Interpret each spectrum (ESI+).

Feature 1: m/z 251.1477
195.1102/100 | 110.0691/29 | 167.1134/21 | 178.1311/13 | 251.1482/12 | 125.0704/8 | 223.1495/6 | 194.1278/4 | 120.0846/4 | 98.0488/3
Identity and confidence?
Best ion formula, uncertain: C12H19N4O2+. Class: Carboxylic acids and derivatives. A better scan would help confirm this. (p = 0.81). RT = 30 s.
Peaks: 251.1482 C12H19N4O2+ precursor; 195.1102 C10H15N2O2+ (loss of C2H4N2); 194.1278 C10H16N3O+ (loss of C2H3NO); 125.0704 C6H9N2O+

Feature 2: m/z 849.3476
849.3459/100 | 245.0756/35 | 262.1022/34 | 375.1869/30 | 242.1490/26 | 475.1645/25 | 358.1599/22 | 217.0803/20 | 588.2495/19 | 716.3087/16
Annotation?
Best ion formula, uncertain: C33H53N8O18+. (p = 0.67). RT = 81 s.
Peaks: 849.3459 C33H53N8O18+ precursor; 242.1490 C11H20N3O3+

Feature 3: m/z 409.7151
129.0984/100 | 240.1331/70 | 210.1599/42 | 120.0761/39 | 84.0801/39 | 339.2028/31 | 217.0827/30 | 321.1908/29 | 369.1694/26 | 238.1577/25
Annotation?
Small ions: 84.0801 C5H10N+. RT = 80 s

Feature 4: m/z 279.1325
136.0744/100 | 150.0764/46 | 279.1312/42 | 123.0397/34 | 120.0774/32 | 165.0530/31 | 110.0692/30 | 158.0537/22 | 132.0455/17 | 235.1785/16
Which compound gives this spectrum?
Unknown. RT = 34 s

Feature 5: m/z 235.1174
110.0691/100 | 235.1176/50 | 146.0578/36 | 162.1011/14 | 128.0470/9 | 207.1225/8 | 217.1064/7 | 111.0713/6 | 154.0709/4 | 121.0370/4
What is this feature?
The ion is C11H15N4O2+. A better scan would help confirm this. Much of the strong signal is not assigned to this ion. RT = 22 s

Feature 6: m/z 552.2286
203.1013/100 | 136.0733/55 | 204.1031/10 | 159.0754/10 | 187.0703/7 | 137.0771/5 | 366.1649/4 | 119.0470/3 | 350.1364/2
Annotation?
Tentatively CC(NC(=O)C(N)CC(=O)O)C(=O)NC(Cc1ccc(O)cc1)C(=O)N1CCCC1C(=O)NC(CO)C(=O)O or a related isomer (C24H33N5O10, [M+H]+). Class: Polypeptides. (p = 0.55). RT = 65 s.
Peaks: 203.1013 C8H15N2O4+; 187.0703 C7H11N2O4+; 159.0754 C6H11N2O3+
Ranked candidates for C24H33N5O10 [M+H]+: 0.55 CC(NC(=O)C(N)CC(=O)O)C(=O)NC(Cc1ccc(O)cc1)C(=O)N1CCCC1C(=O)NC(CO)C(=O)O; 0.45 none of these

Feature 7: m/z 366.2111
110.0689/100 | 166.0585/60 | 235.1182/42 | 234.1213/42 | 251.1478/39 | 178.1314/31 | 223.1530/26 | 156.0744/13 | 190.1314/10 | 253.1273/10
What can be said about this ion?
Ion C17H28N5O4+, likely [M+H]+ of C17H27N5O4; structure open. (p = 1.00). RT = 29 s.
Peaks: 253.1273 C11H17N4O3+; 251.1478 C12H19N4O2+; 235.1182 C11H15N4O2+; 234.1213 C12H16N3O2+; 223.1530 C11H19N4O+; 190.1314 C11H16N3+; 178.1314 C10H16N3+
Ranked candidates for C17H27N5O4 [M+H]+: 0.47 CC(C)CC(N)C(=O)NC(Cc1cnc[nH]1)C(=O)N1CCCC1C(=O)O; 0.11 CCC(C)C(N)C(=O)NC(Cc1cnc[nH]1)C(=O)N1CCCC1C(=O)O; 0.42 none of these

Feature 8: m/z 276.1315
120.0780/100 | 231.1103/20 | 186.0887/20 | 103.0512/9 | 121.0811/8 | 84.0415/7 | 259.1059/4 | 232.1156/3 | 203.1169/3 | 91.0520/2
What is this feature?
Tentatively Cyclo(S-Phe-S-Gln), NC(=O)CCC1NC(=O)C(Cc2ccccc2)NC1=O or a related isomer (C14H17N3O3, [M+H]+). Class: Carboxylic acids and derivatives. (p = 0.66). RT = 82 s.
Peaks: 231.1103 C13H15N2O2+ (loss of CH3NO)
Ranked candidates for C14H17N3O3 [M+H]+: 0.66 Cyclo(S-Phe-S-Gln), NC(=O)CCC1NC(=O)C(Cc2ccccc2)NC1=O; 0.34 none of these

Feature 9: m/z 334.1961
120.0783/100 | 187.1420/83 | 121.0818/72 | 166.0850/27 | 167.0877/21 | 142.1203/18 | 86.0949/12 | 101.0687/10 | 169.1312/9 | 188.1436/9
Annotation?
Ion C14H28N3O6+, likely [M+H]+ of C14H27N3O6; structure open. A better scan would help confirm this. (p = 0.92). RT = 32 s.
Peaks: 187.1420 C9H19N2O2+; 169.1312 C9H17N2O+; 166.0850 C9H12NO2+; 86.0949 C5H12N+

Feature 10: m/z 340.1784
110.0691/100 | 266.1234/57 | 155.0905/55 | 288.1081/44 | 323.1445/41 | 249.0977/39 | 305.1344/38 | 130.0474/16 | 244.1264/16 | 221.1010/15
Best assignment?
Reads as metal adduct ion. (p = 0.62). RT = 59 s

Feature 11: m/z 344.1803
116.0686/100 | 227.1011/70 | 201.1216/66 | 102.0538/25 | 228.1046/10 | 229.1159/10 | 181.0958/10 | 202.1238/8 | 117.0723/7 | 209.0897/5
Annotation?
Tentatively Glu-Val-Pro, CC(C)C(NC(=O)C(N)CCC(=O)O)C(=O)N1CCCC1C(=O)O or a related isomer (C15H25N3O6, [M+H]+). Class: Carboxylic acids and derivatives. (p = 0.55). RT = 37 s.
Peaks: 229.1159 C10H17N2O4+; 227.1011 C10H15N2O4+; 209.0897 C10H13N2O3+; 201.1216 C9H17N2O3+; 181.0958 C9H13N2O2+; 116.0686 C5H10NO2+; 102.0538 C4H8NO2+
Ranked candidates for C15H25N3O6 [M+H]+: 0.55 Glu-Val-Pro, CC(C)C(NC(=O)C(N)CCC(=O)O)C(=O)N1CCCC1C(=O)O; 0.45 none of these

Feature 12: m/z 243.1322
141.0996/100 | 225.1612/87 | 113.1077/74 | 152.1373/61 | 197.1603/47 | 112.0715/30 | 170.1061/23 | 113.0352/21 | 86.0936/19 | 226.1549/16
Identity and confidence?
Best ion formula, uncertain: C11H19N2O4+. A better scan would help confirm this. Much of the strong signal is not assigned to this ion. RT = 40 s

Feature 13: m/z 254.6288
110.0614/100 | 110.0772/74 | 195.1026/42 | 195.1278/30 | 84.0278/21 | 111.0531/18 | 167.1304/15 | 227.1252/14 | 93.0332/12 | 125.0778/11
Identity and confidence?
Unknown. RT = 43 s

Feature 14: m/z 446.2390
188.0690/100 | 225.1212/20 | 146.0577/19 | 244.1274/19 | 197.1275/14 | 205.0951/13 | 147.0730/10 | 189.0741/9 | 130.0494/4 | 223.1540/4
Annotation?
Ion C22H32N5O5+, likely [M+H]+ of C22H31N5O5; structure open. (p = 0.95). RT = 75 s.
Peaks: 244.1274 C10H18N3O4+; 225.1212 C11H17N2O3+; 205.0951 C11H13N2O2+; 197.1275 C10H17N2O2+; 188.0690 C11H10NO2+; 130.0494 C5H8NO3+
Ranked candidates for C22H31N5O5 [M+H]+: 0.25 CC(C)CC(NC(=O)C(N)CCC(N)=O)C(=O)NC(Cc1c[nH]c2ccccc12)C(=O)O; 0.06 CCC(C)C(NC(=O)C(N)CCC(N)=O)C(=O)NC(Cc1c[nH]c2ccccc12)C(=O)O; 0.05 CC(C)CC(N)C(=O)NC(CCC(N)=O)C(=O)NC(Cc1c[nH]c2ccccc12)C(=O)O; 0.64 none of these

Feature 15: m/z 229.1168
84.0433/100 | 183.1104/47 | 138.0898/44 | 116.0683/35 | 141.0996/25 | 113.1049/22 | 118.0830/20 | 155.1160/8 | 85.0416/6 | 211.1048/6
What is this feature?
Ion C10H17N2O4+, likely [M+H]+ of C10H16N2O4; structure open. Class: Carboxylic acids and derivatives. A better scan would help confirm this. (p = 0.81). RT = 58 s.
Peaks: 211.1048 C10H15N2O3+ (loss of H2O); 183.1104 C9H15N2O2+ (loss of CH2O2); 155.1160 C8H15N2O+ (loss of C2H2O3); 138.0898 C8H12NO+ (loss of C2H5NO3); 84.0433 C4H6NO+

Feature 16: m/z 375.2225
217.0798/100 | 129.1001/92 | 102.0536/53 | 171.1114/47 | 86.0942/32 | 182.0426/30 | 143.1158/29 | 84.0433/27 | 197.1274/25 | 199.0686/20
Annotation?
Ion C16H31N4O6+, likely [M+H]+ of C16H30N4O6; structure open. (p = 0.80). RT = 68 s.
Peaks: 217.0798 C8H13N2O5+; 199.0686 C8H11N2O4+; 197.1274 C10H17N2O2+; 171.1114 C8H15N2O2+; 143.1158 C7H15N2O+; 102.0536 C4H8NO2+; 84.0433 C4H6NO+

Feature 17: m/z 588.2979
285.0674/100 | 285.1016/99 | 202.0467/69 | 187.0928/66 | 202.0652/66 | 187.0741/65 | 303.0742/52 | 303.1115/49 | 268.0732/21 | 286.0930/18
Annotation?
Ion C24H42N7O10+, likely [M+H]+ of C24H41N7O10; structure open. Class: Carboxylic acids and derivatives. A better scan would help confirm this. (p = 0.89). RT = 51 s.
Peaks: 268.0732 C19H10NO+; 202.0467 C7H4N7O+; 187.0741 C12H11O2+

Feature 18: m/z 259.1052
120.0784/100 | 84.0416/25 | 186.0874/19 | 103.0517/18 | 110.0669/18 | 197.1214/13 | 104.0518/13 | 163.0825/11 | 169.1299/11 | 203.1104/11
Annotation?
Best ion formula, uncertain: C14H15N2O3+. A better scan would help confirm this. RT = 83 s

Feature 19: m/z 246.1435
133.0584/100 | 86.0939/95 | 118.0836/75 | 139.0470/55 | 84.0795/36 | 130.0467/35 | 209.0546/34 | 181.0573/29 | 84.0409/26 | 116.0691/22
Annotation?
The ion is C10H20N3O4+. A better scan would help confirm this. Much of the strong signal is not assigned to this ion. RT = 19 s

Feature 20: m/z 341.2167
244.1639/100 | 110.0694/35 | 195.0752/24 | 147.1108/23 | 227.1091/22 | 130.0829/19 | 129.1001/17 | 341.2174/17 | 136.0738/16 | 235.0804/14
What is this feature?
Likely prolylprolyllysine, NCCCCC(NC(=O)C1CCCN1C(=O)C1CCCN1)C(=O)O or a close isomer (C16H28N4O4, [M+H]+). (p = 0.74). RT = 27 s.
Peaks: 341.2174 C16H29N4O4+ precursor; 244.1639 C11H22N3O3+ (loss of C5H7NO); 195.0752 C9H11N2O3+; 147.1108 C6H15N2O2+; 110.0694 C5H8N3+
Ranked candidates for C16H28N4O4 [M+H]+: 0.24 prolylprolyllysine, NCCCCC(NC(=O)C1CCCN1C(=O)C1CCCN1)C(=O)O; 0.76 none of these

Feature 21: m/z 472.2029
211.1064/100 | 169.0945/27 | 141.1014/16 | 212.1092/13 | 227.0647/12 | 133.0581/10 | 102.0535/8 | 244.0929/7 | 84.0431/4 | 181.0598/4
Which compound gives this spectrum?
Best ion formula, uncertain: C19H30N5O9+. (p = 0.59). RT = 77 s.
Peaks: 227.0647 C9H11N2O5+; 211.1064 C10H15N2O3+; 181.0598 C8H9N2O3+; 141.1014 C7H13N2O+; 102.0535 C4H8NO2+; 84.0431 C4H6NO+

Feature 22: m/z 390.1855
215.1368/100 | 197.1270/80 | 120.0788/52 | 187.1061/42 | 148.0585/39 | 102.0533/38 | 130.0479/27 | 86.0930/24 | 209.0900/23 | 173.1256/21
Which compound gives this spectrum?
Tentatively Glu-Leu-Glu, CC(C)CC(NC(=O)C(N)CCC(=O)O)C(=O)NC(CCC(=O)O)C(=O)O or a related isomer (C16H27N3O8, [M+H]+). (p = 0.51). RT = 35 s.
Peaks: 215.1368 C10H19N2O3+; 209.0900 C10H13N2O3+; 197.1270 C10H17N2O2+; 187.1061 C8H15N2O3+; 148.0585 C5H10NO4+; 130.0479 C5H8NO3+; 120.0788 C8H10N+; 102.0533 C4H8NO2+
Ranked candidates for C16H27N3O8 [M+H]+: 0.14 Glu-Leu-Glu, CC(C)CC(NC(=O)C(N)CCC(=O)O)C(=O)NC(CCC(=O)O)C(=O)O; 0.86 none of these

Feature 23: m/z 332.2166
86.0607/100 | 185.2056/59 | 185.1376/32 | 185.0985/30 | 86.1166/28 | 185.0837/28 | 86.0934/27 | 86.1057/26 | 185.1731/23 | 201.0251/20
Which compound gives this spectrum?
Best ion formula, uncertain: C15H30N3O5+. A better scan would help confirm this. RT = 47 s

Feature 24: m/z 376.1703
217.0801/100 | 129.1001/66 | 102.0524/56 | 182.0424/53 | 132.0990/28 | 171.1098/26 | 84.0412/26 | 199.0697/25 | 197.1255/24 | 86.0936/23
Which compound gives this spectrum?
The ion is C15H26N3O8+. A better scan would help confirm this. RT = 69 s

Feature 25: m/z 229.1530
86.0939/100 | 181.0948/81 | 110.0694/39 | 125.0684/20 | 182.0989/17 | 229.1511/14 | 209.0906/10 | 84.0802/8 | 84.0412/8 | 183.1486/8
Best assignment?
The ion is C11H21N2O3+. A better scan would help confirm this. Much of the strong signal is not assigned to this ion. RT = 39 s

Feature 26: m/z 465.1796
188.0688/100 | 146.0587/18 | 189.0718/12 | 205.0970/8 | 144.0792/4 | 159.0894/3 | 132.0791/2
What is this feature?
Best ion formula, uncertain: C21H29N4O6S+. (p = 0.61). RT = 68 s.
Peaks: 205.0970 C11H13N2O2+; 188.0688 C11H10NO2+; 146.0587 C9H8NO+
Ranked candidates for C21H28N4O6S [M+H]+: 0.15 CSCCC(NC(=O)C(N)CCC(=O)O)C(=O)NC(Cc1c[nH]c2ccccc12)C(=O)O; 0.10 CSCCC(N)C(=O)NC(CCC(=O)O)C(=O)NC(Cc1c[nH]c2ccccc12)C(=O)O; 0.75 none of these

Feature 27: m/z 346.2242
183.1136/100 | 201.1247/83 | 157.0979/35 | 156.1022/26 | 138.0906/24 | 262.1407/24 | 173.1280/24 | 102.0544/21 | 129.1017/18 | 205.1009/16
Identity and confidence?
Small ions: 156.1022 C8H14NO2+, 102.0544 C4H8NO2+. RT = 54 s

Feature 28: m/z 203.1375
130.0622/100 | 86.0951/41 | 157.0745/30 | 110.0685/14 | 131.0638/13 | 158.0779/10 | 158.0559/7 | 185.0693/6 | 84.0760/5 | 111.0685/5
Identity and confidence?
Best ion formula, uncertain: C9H19N2O3+. A better scan would help confirm this. (p = 0.90). RT = 25 s.
Peaks: 86.0951 C5H12N+
Ranked candidates for C9H18N2O3 [M+H]+: 0.12 Leu-ala, CC(C)CC(N)C(=O)NC(C)C(=O)O; 0.06 Ala-Ile, CCC(C)C(NC(=O)C(C)N)C(=O)O; 0.82 none of these

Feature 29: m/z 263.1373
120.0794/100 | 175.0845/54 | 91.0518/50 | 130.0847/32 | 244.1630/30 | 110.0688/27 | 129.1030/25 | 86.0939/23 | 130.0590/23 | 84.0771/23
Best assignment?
Ion C14H19N2O3+, likely [M+H]+ of C14H18N2O3; structure open. A better scan would help confirm this. (p = 0.77). RT = 77 s.
Peaks: 175.0845 C10H11N2O+ (loss of C4H8O2); 130.0847 C6H12NO2+; 129.1030 C6H13N2O+; 120.0794 C8H10N+

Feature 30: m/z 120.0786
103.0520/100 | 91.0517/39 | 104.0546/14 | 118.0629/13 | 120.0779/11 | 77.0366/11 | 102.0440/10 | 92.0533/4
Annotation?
Losses from the precursor: NH3 to 103.0520. Formula candidates: C6H11NNa+ (score 0.15, explains 80%). RT = 31 s

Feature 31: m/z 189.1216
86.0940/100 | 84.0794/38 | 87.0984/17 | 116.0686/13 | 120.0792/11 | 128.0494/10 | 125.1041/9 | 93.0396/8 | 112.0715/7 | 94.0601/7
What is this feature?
The ion is C8H17N2O3+. A better scan would help confirm this. Much of the strong signal is not assigned to this ion. RT = 25 s

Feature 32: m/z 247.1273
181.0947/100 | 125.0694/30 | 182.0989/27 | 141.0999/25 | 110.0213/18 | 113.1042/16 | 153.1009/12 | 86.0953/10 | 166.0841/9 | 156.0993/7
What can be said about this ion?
Tentatively aspartylleucine, CC(C)CC(NC(=O)C(N)CC(=O)O)C(=O)O or a related isomer (C10H18N2O5, [M+H]+). Class: Carboxylic acids and derivatives. (p = 0.56). RT = 35 s.
Peaks: 181.0947 C9H13N2O2+ (loss of CH6O3); 166.0841 C9H12NO2+ (loss of CH7NO3); 153.1009 C8H13N2O+ (loss of C2H6O4); 125.0694 C6H9N2O+; 86.0953 C5H12N+

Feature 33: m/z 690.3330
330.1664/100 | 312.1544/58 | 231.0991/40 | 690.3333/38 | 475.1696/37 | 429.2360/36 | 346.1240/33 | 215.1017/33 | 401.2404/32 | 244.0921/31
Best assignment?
Ion C28H48N7O13+, likely [M+H]+ of C28H47N7O13; structure open. (p = 0.81). RT = 70 s

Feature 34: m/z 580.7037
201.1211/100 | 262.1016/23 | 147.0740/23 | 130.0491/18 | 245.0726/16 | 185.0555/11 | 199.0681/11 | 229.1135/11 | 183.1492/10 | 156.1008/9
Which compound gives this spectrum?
Small ions: 130.0491 C5H8NO3+. RT = 81 s

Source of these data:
Organism or sample type: Staphylococcus aureus
Mass spectrometer: impact
This injection: medium: CA-MHB; strain: LAC; method: positive polarity, MS2; time: 1.5 h
Dataset: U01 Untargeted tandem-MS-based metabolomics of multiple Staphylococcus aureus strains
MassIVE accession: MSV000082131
